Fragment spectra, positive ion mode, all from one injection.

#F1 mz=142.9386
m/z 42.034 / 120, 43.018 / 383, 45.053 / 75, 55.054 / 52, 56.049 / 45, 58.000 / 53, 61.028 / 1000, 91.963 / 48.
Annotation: No annotation. The spectrum may be mixed. Elutes at 12.9 min. Collision energy 35.

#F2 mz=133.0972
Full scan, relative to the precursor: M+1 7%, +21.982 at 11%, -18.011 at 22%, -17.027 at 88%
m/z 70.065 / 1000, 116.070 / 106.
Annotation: [M+H]+ of C5H12N2O2, probably Ornithine, NCCCC(N)C(=O)O. Class: Carboxylic acids and derivatives. (p = 0.83). Elutes at 13.0 min. Collision energy 35.
Peak formulas, by exact mass: 70.065 C4H8N+ (CH5NO2 lost) | 116.070 C5H10NO2+ (NH3 lost)
Ranked candidates for C5H12N2O2 [M+H]+: Ornithine, NCCCC(N)C(=O)O (0.83) | other (0.17)

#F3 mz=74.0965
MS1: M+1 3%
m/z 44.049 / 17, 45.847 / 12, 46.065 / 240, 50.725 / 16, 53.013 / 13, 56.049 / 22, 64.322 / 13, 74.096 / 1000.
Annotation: The ion is C4H12N+. Class: Organonitrogen compounds. May be an in-source fragment. (p = 1.00). Elutes at 13.0 min. Collision energy 35.
Peak formulas, by exact mass: 44.049 C2H6N+ (C2H6 lost) | 46.065 C2H8N+ (C2H4 lost) | 74.096 precursor

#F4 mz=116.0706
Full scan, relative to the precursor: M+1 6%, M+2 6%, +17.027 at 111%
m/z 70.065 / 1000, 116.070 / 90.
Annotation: Ion C5H10NO2+, likely [M+H]+ of C5H9NO2; structure open. Class: Carboxylic acids and derivatives. A better scan would help confirm this. (p = 0.72). Elutes at 13.0 min. Collision energy 35.
Peak formulas, by exact mass: 70.065 C4H8N+ (CH2O2 lost) | 116.070 precursor
Ranked candidates for C5H9NO2 [M+H]+: Proline, O=C(O)C1CCCN1 (0.29) | Allylglycine, C=CCC(N)C(=O)O (0.03) | other (0.68)

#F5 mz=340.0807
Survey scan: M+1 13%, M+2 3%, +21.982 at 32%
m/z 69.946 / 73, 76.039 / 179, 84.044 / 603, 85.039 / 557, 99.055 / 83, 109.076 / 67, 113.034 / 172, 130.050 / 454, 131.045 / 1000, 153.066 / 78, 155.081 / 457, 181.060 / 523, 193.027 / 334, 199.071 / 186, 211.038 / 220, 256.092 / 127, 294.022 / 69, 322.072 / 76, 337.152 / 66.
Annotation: [M+H]+ of C10H17N3O8S; probably NC(CCC(=O)NC(CS(=O)O)C(=O)NCC(=O)O)C(=O)O or a near isomer. Class: Carboxylic acids and derivatives. (p = 0.74). Elutes at 13.0 min. Collision energy 35.
Peak formulas, by exact mass: 76.039 C2H6NO2+ | 84.044 C4H6NO+ | 85.039 C3H5N2O+ | 99.055 C4H7N2O+ | 109.076 C6H9N2+ | 113.034 C4H5N2O2+ | 130.050 C5H8NO3+ | 131.045 C4H7N2O3+ | 153.066 C7H9N2O2+ | 155.081 C7H11N2O2+ | 181.060 C8H9N2O3+ | 193.027 C5H9N2O4S+ | 199.071 C8H11N2O4+ | 211.038 C5H11N2O5S+ | 256.092 C10H14N3O5+ (H4O3S lost)
Ranked candidates for C10H17N3O8S [M+H]+: NC(CCC(=O)NC(CS(=O)O)C(=O)NCC(=O)O)C(=O)O (0.74) | other (0.26)

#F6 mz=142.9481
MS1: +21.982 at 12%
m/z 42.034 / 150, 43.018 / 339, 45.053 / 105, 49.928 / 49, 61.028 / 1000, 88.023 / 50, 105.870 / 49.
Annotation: No annotation. Elutes at 13.0 min. Collision energy 35.

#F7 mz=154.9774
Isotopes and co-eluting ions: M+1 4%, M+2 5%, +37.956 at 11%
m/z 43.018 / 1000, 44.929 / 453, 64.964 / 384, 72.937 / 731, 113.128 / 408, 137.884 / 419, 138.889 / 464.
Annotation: Likely inorganic or metal-containing ion. (p = 0.65). Elutes at 13.0 min. Collision energy 35.

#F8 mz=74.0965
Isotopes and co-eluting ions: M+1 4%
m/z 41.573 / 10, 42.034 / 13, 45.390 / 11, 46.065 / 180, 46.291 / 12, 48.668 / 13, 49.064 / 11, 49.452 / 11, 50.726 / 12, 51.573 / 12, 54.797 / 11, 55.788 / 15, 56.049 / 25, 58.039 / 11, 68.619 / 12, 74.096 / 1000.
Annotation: The ion is C4H12N+. Class: Organonitrogen compounds. May be an in-source fragment. (p = 1.00). Elutes at 13.1 min. Collision energy 35.
Peak formulas, by exact mass: 46.065 C2H8N+ (C2H4 lost) | 74.096 precursor

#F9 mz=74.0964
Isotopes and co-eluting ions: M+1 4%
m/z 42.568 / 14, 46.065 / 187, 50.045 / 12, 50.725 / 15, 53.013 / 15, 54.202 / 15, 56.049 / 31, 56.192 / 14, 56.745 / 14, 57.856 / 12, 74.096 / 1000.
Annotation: The ion is C4H12N+. Class: Organonitrogen compounds. May be an in-source fragment. (p = 1.00). Elutes at 13.1 min. Collision energy 35.
Peak formulas, by exact mass: 46.065 C2H8N+ (C2H4 lost) | 74.096 precursor

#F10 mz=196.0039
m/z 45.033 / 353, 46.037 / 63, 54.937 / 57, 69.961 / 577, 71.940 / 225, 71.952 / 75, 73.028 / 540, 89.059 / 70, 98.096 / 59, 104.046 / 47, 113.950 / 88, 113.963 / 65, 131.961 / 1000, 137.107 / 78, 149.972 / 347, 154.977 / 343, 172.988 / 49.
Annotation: Likely inorganic or metal-containing ion. (p = 0.80) The spectrum may be mixed. Elutes at 13.2 min. Collision energy 35.

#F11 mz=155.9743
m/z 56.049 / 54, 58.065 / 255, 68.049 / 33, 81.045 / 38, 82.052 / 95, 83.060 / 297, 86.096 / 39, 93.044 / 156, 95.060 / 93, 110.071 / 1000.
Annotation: Unknown. The spectrum may be mixed. Elutes at 13.2 min. Collision energy 35.

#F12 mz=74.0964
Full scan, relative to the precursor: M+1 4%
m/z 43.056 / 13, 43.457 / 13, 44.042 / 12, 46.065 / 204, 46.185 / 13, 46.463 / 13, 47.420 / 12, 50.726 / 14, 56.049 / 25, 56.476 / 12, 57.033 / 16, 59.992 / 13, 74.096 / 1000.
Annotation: The ion is C4H12N+. Class: Organonitrogen compounds. May be an in-source fragment. (p = 1.00). Elutes at 13.2 min. Collision energy 35.
Peak formulas, by exact mass: 46.065 C2H8N+ (C2H4 lost) | 74.096 precursor

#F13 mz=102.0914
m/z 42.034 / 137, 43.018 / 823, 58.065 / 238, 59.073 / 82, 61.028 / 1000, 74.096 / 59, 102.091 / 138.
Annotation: The ion is C5H12NO+. (p = 1.00) The spectrum may be mixed. Elutes at 13.2 min. Collision energy 35.
Peak formulas, by exact mass: 42.034 C2H4N+ (C3H8O lost) | 43.018 C2H3O+ (C3H9N lost) | 58.065 C3H8N+ (C2H4O lost) | 74.096 C4H12N+ (CO lost) | 102.091 precursor
Ranked candidates for C5H12NO [M]+: acetyl(trimethyl)azanium, CC(=O)[N+](C)(C)C (0.18) | Glycine betaine aldehyde, C[N+](C)(C)CC=O (0.14) | other (0.68)

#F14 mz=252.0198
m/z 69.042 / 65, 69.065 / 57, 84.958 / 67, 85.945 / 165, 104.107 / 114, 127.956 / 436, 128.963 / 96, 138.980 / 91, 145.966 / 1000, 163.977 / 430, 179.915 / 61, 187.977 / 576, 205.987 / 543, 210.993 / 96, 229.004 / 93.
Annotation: Likely inorganic or metal-containing ion. (p = 0.80). Elutes at 13.3 min. Collision energy 35.

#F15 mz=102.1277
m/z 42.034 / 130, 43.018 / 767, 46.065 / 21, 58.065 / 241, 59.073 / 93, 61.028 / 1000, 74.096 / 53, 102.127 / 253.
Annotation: The ion is C6H16N+. Some main peaks are unassigned, so the spectrum may be mixed. The spectrum may be mixed. Elutes at 13.3 min. Collision energy 35.

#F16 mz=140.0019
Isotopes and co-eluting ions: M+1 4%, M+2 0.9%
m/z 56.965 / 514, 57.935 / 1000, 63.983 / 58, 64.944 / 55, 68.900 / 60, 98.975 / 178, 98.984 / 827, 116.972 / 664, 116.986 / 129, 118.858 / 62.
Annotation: Likely inorganic or metal-containing ion. (p = 0.80). Elutes at 13.3 min. Collision energy 35.

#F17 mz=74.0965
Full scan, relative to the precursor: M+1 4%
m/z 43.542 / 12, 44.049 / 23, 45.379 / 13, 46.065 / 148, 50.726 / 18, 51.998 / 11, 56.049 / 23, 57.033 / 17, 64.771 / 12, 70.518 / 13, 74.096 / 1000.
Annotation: The ion is C4H12N+. Class: Organonitrogen compounds. May be an in-source fragment. (p = 1.00). Elutes at 13.3 min. Collision energy 35.
Peak formulas, by exact mass: 44.049 C2H6N+ (C2H6 lost) | 46.065 C2H8N+ (C2H4 lost) | 74.096 precursor

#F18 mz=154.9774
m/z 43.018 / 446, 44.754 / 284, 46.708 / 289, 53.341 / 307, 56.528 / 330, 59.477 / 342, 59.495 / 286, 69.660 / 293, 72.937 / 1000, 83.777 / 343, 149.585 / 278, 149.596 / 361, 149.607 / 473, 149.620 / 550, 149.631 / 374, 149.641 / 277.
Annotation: Likely inorganic or metal-containing ion. A better scan would help confirm this. (p = 0.78). Elutes at 13.3 min. Collision energy 35.

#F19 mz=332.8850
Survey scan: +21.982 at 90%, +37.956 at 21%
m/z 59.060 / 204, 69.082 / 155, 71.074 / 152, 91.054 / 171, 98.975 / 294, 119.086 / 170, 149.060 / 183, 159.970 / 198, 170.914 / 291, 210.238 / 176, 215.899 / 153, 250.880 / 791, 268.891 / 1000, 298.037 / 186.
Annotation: Likely inorganic or metal-containing ion. A better scan would help confirm this. (p = 0.78). Elutes at 13.4 min. Collision energy 35.

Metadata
Source: Homo sapiens
Mass spectrometer: Thermo Orbitrap Fusion Lumos Tribrid
Study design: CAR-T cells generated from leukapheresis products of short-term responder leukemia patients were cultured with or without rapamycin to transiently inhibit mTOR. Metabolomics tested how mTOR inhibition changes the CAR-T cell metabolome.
Run details: health: leukemia, short-term responder to CD19 CAR T therapy; method: HILIC positive mode; treatment: rapamycin (mTOR inhibitor); material: CAR-T cells
Study: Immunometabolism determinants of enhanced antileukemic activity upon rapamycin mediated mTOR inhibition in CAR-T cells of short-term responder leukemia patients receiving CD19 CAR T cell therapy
